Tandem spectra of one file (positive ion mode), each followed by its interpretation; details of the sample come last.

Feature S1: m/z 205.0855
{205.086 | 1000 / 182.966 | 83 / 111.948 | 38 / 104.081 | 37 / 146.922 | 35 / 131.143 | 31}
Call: Ion formula probably C12H13O3+. RT = 748 s

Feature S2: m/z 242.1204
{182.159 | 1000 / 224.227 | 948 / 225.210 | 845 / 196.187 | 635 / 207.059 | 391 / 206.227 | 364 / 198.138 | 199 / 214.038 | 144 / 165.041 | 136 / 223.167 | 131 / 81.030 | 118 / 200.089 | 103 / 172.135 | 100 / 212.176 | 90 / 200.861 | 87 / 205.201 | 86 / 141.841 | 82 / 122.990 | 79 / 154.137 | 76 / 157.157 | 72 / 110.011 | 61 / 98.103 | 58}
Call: Ion formula probably C12H20NO2S+. This scan alone may not settle the call. Some main peaks are unassigned, so the spectrum may be mixed. RT = 750 s

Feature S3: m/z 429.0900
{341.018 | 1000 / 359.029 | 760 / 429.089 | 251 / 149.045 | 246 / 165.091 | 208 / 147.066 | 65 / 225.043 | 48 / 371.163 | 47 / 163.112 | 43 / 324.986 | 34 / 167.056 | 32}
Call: Likely siloxane background ion. Estimated probability 0.95. RT = 754 s

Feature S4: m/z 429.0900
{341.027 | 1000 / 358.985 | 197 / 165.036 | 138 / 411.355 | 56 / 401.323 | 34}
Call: Likely siloxane background ion. This scan alone may not settle the call. Estimated probability 0.93. RT = 755 s

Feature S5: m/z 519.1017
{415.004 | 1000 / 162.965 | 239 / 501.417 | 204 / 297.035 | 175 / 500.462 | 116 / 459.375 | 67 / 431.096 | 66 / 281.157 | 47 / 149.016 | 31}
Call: Likely siloxane background ion. This scan alone may not settle the call. Estimated probability 0.93. RT = 757 s

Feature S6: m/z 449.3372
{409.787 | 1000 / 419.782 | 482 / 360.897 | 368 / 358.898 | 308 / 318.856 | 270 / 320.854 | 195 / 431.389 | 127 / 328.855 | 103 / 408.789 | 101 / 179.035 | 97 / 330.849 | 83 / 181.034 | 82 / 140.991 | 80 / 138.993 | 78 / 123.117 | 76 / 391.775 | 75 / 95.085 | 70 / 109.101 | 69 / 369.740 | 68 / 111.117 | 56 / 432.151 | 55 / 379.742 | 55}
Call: Ion formula probably C26H45N2O4+. This scan alone may not settle the call. Some main peaks are unassigned, so the spectrum may be mixed. RT = 757 s

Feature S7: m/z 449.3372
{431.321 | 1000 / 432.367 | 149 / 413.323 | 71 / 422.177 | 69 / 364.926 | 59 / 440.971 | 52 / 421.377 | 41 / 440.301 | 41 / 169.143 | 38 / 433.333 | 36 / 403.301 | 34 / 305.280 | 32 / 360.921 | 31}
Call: Ion formula probably C26H45N2O4+. This scan alone may not settle the call. RT = 758 s

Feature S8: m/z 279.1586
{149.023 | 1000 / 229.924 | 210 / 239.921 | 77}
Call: Likely formula C16H22O4 ([M+H]+, ion C16H23O4+). Class: Benzene and substituted derivatives. Estimated probability 0.92. RT = 760 s.
Fragment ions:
149.023 = C8H5O3+
Candidates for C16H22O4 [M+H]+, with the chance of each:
Dibutyl phthalate, CCCCOC(=O)c1ccccc1C(=O)OCCCC (0.30)
Diisobutyl phthalate, CC(C)COC(=O)c1ccccc1C(=O)OCC(C)C (0.08)
MEHP, CCCCC(CC)COC(=O)c1ccccc1C(=O)O (0.05)
Octyl hydrogen phthalate, CCCCCCCCOC(=O)c1ccccc1C(=O)O (0.05)
none of these (0.52)

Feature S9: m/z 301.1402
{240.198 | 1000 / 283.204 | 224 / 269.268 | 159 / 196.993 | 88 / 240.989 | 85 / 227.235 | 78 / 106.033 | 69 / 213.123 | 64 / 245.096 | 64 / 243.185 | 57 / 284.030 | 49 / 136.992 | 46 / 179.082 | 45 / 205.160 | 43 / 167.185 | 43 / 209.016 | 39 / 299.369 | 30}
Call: The ion is C16H22NaO4+. Another ion of the same compound would help confirm this. Some main peaks are unassigned, so the spectrum may be mixed. RT = 761 s

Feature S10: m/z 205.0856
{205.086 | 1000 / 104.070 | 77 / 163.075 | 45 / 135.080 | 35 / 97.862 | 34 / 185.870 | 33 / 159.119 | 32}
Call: Ion formula probably C12H13O3+. This scan alone may not settle the call. RT = 761 s

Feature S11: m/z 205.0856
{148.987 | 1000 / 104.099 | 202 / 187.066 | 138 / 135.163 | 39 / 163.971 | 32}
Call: Ion formula probably C12H13O3+. This scan alone may not settle the call. Some main peaks are unassigned, so the spectrum may be mixed. RT = 762 s

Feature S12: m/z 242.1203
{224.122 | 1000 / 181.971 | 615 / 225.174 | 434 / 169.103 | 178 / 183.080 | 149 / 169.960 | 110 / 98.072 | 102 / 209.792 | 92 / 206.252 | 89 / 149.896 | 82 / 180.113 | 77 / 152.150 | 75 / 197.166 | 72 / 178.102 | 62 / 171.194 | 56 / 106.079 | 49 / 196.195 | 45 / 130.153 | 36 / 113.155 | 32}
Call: Ion formula probably C12H20NO2S+. This scan alone may not settle the call. Some main peaks are unassigned, so the spectrum may be mixed. RT = 764 s

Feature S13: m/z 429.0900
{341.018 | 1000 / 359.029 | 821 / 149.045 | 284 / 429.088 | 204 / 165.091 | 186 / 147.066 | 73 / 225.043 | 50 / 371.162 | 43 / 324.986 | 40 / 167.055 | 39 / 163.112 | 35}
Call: Likely siloxane background ion. Estimated probability 0.95. RT = 764 s

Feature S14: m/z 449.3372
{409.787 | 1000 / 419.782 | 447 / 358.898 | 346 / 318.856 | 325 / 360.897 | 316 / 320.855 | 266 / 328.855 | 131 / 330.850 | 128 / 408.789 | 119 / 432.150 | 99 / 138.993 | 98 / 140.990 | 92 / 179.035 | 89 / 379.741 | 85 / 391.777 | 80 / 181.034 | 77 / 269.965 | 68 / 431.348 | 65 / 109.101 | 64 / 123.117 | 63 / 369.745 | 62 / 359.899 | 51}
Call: Ion formula probably C26H45N2O4+. This scan alone may not settle the call. Some main peaks are unassigned, so the spectrum may be mixed. RT = 771 s

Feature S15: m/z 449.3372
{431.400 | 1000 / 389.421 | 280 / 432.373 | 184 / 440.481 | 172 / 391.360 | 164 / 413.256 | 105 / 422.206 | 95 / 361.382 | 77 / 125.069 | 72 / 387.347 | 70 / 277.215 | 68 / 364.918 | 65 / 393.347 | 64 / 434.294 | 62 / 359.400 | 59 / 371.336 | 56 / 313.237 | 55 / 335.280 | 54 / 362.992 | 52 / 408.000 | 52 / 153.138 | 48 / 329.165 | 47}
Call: Ion formula probably C26H45N2O4+. This scan alone may not settle the call. Some main peaks are unassigned, so the spectrum may be mixed. RT = 773 s

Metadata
Species: Homo sapiens
MS platform: LTQ Velos ETD
Study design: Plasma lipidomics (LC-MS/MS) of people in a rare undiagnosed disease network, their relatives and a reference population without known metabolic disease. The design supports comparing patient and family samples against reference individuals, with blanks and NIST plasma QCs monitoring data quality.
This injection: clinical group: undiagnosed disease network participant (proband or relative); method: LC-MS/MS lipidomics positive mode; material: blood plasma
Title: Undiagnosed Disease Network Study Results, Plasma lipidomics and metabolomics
